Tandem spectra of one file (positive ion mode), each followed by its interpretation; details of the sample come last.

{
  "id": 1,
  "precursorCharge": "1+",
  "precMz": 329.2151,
  "peak_list": [[107.0856, 5, "C8H11+"], [111.0263, 5, "C6H7S+"], [121.1011, 5, "C9H13+"], [127.0577, 6, "C7H11S+"], [141.0737, 6, "C8H13S+"], [147.0841, 11, "C7H15OS+"], [149.0961, 5, "C10H13O+"], [155.0892, 12, "C9H15S+"], [167.0896, 5, "C10H15S+"], [169.1051, 7, "C10H17S+"], [181.1051, 29, "C11H17S+"], [183.0843, 8, "C10H15OS+"], [201.0950, 44, "C10H17O2S+"], [223.1169, 6], [275.1839, 7, "C18H27S+ (3 H2O lost)"], [277.2165, 11, "C18H29O2+ (H4OS lost)"], [293.1942, 72, "C18H29OS+ (2 H2O lost)"], [311.2047, 100, "C18H31O2S+ (H2O lost)"]]
}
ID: Tentative composition C18H33O3S+. Elutes at 3.4 min.

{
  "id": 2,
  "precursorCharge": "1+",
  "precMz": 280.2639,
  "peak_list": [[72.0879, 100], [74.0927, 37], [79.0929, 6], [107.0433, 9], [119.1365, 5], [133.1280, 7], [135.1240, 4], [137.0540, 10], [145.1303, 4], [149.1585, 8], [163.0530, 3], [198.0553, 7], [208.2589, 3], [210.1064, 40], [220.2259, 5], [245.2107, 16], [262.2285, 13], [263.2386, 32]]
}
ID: Tentative composition C18H34NO+. Some main peaks are unassigned, so the spectrum may be mixed. Elutes at 3.4 min.

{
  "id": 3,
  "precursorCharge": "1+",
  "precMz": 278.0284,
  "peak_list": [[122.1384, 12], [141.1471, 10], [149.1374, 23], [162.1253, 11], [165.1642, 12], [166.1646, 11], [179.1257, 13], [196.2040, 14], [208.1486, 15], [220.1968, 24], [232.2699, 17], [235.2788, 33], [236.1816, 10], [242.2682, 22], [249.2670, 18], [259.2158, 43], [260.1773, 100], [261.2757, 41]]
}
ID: Ion formula C11H13NNaO2S2+; adduct and structure open. This ion alone may not settle the call. Some main peaks are unassigned, so the spectrum may be mixed. Elutes at 3.4 min.

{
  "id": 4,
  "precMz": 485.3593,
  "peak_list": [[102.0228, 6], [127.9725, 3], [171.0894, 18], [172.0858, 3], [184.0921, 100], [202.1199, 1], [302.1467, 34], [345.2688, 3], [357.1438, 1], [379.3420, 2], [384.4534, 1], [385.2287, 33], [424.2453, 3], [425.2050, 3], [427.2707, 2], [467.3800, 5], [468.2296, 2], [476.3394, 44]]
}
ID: Ion formula C26H49N2O6+; adduct and structure open. This scan alone may not settle the call. Some main peaks are unassigned, so the spectrum may be mixed. Elutes at 3.4 min.

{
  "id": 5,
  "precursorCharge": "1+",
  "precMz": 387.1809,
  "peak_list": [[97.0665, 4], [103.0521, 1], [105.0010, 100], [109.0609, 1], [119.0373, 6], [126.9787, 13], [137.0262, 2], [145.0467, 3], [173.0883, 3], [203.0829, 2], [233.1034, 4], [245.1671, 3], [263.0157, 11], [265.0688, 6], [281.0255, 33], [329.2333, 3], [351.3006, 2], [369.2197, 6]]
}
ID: Tentative composition C22H27O6+. This ion alone may not settle the call. Some main peaks are unassigned, so the spectrum may be mixed. Elutes at 3.7 min.

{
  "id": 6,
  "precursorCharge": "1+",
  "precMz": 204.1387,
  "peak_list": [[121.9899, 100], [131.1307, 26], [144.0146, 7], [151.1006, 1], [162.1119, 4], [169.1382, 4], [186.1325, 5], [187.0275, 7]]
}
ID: Tentative composition C13H18NO+. This scan alone may not settle the call. Some main peaks are unassigned, so the spectrum may be mixed. Elutes at 3.7 min.

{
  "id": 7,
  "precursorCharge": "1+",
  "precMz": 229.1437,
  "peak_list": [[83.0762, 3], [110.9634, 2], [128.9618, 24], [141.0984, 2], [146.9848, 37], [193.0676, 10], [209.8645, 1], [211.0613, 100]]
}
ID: Ion formula C12H21O4+; adduct and structure open. This scan alone may not settle the call. Some main peaks are unassigned, so the spectrum may be mixed. Elutes at 3.7 min.

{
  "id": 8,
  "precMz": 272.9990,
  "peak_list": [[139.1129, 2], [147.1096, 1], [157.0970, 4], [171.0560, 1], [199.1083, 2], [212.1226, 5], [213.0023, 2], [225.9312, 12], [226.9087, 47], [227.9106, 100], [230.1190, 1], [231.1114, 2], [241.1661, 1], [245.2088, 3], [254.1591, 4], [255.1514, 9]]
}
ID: Likely inorganic or metal-containing ion. This scan alone may not settle the call. Elutes at 3.7 min.

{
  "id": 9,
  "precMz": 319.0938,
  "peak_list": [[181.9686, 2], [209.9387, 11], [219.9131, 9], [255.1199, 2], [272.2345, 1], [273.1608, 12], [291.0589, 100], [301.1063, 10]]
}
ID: Tentative composition C16H19N2OS2+. This scan alone may not settle the call. Some main peaks are unassigned, so the spectrum may be mixed. Elutes at 3.8 min.

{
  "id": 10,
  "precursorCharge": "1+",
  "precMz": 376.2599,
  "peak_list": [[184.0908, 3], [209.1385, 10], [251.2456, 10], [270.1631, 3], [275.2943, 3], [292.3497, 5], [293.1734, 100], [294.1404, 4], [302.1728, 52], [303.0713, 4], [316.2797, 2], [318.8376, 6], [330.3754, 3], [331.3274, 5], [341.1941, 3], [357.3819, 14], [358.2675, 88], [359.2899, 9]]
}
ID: Tentative composition C21H34N3O3+. This scan alone may not settle the call. Elutes at 3.8 min.

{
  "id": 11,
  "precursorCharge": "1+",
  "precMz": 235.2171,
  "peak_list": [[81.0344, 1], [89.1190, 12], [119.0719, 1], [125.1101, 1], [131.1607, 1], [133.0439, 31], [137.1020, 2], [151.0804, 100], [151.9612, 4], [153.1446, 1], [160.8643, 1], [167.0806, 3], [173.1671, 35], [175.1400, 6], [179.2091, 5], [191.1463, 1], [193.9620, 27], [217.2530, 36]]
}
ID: Tentative composition C15H27N2+. This scan alone may not settle the call. Some main peaks are unassigned, so the spectrum may be mixed. Elutes at 3.9 min.

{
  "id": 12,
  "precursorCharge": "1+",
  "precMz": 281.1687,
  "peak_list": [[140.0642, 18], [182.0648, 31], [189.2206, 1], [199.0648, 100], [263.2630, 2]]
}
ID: Tentative composition C15H25N2OS+. This scan alone may not settle the call. Some main peaks are unassigned, so the spectrum may be mixed. Elutes at 3.9 min.

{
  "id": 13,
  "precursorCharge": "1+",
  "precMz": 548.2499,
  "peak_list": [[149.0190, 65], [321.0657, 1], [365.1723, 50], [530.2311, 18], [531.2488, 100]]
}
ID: Ion formula C28H38NO10+; adduct and structure open. This scan alone may not settle the call. Elutes at 3.9 min.

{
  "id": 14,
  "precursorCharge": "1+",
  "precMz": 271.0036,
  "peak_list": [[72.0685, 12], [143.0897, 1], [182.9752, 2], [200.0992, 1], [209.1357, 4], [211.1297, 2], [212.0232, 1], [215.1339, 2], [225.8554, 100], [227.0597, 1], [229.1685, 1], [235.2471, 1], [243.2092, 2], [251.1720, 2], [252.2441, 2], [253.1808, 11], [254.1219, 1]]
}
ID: Likely inorganic or metal-containing ion. This scan alone may not settle the call. Elutes at 4.0 min.

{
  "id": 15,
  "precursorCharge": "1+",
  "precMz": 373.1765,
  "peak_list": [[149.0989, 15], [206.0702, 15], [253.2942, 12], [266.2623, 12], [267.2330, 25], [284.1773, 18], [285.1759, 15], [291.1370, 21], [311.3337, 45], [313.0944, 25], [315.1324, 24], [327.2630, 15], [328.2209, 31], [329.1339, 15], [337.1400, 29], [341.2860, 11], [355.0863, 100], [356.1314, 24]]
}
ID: Tentative composition C20H25N2O5+. This scan alone may not settle the call. Some main peaks are unassigned, so the spectrum may be mixed. Elutes at 4.1 min.

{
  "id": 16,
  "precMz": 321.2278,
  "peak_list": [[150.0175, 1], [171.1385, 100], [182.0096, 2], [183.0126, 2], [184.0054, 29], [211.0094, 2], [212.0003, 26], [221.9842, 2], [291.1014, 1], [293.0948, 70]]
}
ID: Ion C16H33O6+, likely [M+H]+ of C16H32O6; structure open. Elutes at 4.1 min.

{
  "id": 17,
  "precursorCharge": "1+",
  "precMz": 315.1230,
  "peak_list": [[145.1220, 2], [147.1060, 2], [149.0235, 100, "C8H5O3+"], [154.0883, 4], [187.1927, 58], [216.1299, 2], [219.1627, 2], [227.2171, 6], [253.2929, 4], [255.1691, 7], [259.2900, 2], [269.0934, 2], [273.2116, 4], [279.0757, 1], [287.0722, 4], [295.3080, 2], [296.2627, 1], [297.3158, 21]]
}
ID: Tentative composition C18H19O5+. Elutes at 4.3 min.

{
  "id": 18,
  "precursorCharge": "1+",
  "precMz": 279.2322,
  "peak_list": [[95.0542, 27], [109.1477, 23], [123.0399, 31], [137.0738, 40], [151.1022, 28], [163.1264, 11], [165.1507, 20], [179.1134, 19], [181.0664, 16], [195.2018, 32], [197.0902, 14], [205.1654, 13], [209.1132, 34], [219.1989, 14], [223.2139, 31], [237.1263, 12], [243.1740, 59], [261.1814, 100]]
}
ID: Ion formula C18H31O2+; adduct and structure open. This scan alone may not settle the call. Some main peaks are unassigned, so the spectrum may be mixed. Elutes at 4.3 min.

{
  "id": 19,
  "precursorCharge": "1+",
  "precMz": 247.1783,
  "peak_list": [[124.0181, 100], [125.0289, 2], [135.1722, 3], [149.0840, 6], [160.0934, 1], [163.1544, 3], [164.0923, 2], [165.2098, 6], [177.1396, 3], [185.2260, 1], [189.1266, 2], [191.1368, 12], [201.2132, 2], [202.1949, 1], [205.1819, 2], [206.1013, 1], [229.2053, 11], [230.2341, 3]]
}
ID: Tentative composition C13H24N2NaO+. This ion alone may not settle the call. Elutes at 4.3 min.

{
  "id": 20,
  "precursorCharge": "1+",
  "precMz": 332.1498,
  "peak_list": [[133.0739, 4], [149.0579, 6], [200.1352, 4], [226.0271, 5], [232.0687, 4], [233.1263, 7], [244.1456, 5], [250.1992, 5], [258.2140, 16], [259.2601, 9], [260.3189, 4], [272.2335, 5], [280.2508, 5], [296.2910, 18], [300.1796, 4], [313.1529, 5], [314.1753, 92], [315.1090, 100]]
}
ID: Tentative composition C18H22NO5+. This scan alone may not settle the call. Some main peaks are unassigned, so the spectrum may be mixed. Elutes at 4.4 min.

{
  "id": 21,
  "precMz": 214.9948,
  "peak_list": [[134.0056, 1, "C7H4NS+ (H3NO2S lost)"], [165.1644, 1], [169.9146, 1], [169.9730, 2, "C6H4NOS2+ (CH3NO lost)"], [197.9675, 1, "C7H4NO2S2+ (NH3 lost)"], [214.9948, 100, "C7H7N2O2S2+ (precursor)"]]
}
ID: [M+H]+ of C7H6N2O2S2; best candidate, uncertain: NS(=O)(=O)c1nc2ccccc2s1. Elutes at 4.4 min.
Possible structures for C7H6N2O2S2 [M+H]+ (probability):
  NS(=O)(=O)c1nc2ccccc2s1, p=51%
  not listed, p=49%

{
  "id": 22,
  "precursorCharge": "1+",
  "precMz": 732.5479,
  "peak_list": [[115.0757, 12, "C6H11O2+"], [116.0988, 4], [117.0911, 100, "C6H13O2+"], [175.1332, 28, "C9H19O3+"], [199.1704, 18, "C12H23O2+"], [227.2009, 14, "C14H27O2+"], [233.1758, 9, "C12H25O4+"], [354.7940, 5], [369.3422, 5], [516.2463, 5], [540.9773, 5], [576.6257, 5], [644.6707, 4], [665.6045, 5], [674.9309, 4]]
}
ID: [M+NH4]+ of C36H74O13; best candidate, uncertain: PPG (12), CC(O)COC(C)COC(C)COC(C)COC(C)COC(C)COC(C)COC(C)COC(C)COC(C)COC(C)COC(C)CO. Class: Organooxygen compounds. Elutes at 4.4 min.
Possible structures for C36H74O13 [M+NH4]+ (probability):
  PPG (12), CC(O)COC(C)COC(C)COC(C)COC(C)COC(C)COC(C)COC(C)COC(C)COC(C)COC(C)COC(C)CO, p=65%
  not listed, p=35%

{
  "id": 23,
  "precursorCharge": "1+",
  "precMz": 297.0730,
  "peak_list": [[214.9582, 1], [214.9695, 2], [214.9950, 100, "C7H7N2O2S2+ (C6H10 lost)"], [215.9791, 3], [297.0733, 10, "C13H17N2O2S2+ (precursor)"]]
}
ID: Ion C13H17N2O2S2+, likely [M+H]+ of C13H16N2O2S2; structure open. Class: Benzothiazoles. Elutes at 4.4 min.
Possible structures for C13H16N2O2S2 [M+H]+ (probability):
  N-cyclohexyl-1,3-benzothiazole-2-sulfonamide, O=S(=O)(NC1CCCCC1)c1nc2ccccc2s1, p=42%
  O=S(NC1CCCCC1)c1nc2c(O)cccc2s1 (in silico), p=3%
  not listed, p=55%

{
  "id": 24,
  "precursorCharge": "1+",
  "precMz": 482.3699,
  "peak_list": [[97.0650, 3], [99.0807, 30, "C6H11O+"], [100.0318, 3], [101.0959, 6, "C6H13O+"], [109.1254, 2], [115.0757, 35, "C6H11O2+"], [117.0911, 18, "C6H13O2+"], [120.1264, 2], [150.9428, 3], [157.1228, 100, "C9H17O2+"], [175.1326, 6, "C9H19O3+"], [215.1639, 3], [227.2023, 12], [274.8542, 3]]
}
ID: Ion C24H52NO8+, likely [M+NH4]+ of C24H48O8; structure open. Class: Organooxygen compounds. Elutes at 4.5 min.
Possible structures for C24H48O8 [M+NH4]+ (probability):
  C=CCOCC(C)OCC(C)OCC(C)OCC(C)OCC(C)OCC(C)OCC(C)O (in silico), p=18%
  C=CCOC(C)COC(C)COC(C)COC(C)COC(C)COC(C)COC(C)CO (in silico), p=3%
  not listed, p=79%

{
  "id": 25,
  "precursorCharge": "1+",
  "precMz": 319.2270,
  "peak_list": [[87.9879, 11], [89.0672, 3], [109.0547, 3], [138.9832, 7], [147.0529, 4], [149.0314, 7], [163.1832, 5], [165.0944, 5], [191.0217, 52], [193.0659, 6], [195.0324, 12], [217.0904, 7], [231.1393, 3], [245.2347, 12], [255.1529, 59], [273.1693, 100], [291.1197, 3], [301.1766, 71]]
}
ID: Tentative composition C20H31O3+. This scan alone may not settle the call. Some main peaks are unassigned, so the spectrum may be mixed. Elutes at 4.5 min.

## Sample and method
Source: Homo sapiens
Mass spectrometer: LTQ Orbitrap Velos
Strain: HEK293T-ACE2
Treatment: SARS-CoV-2 infection (USA-WA1/2020)
Material: cells
Project: A global lipid map reveals host dependency factors conserved across SARS-CoV-2 variants
Tags: SARS-CoV-2, coronavirus, COVID-19, lipidomics, triacylglycerol, lipid droplets
